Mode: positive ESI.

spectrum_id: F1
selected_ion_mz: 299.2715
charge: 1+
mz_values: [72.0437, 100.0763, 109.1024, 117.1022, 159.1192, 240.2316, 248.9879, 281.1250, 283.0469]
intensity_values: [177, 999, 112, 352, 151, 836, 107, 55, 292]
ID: Best ion formula, uncertain: C17H35N2O2+. Estimated probability 0.68. RT = 180 s.
Annotated peaks: 72.0437 C3H6NO+ | 100.0763 C5H10NO+ | 117.1022 C5H13N2O+ | 240.2316 C15H30NO+

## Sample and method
Acquired on: 6560 Q-TOF LC/MS
Study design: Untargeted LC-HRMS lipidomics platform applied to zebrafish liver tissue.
Run type: pooled QC
Data set: Lipidomics of zebrafish liver tissues
Keywords: lipidomics
MassIVE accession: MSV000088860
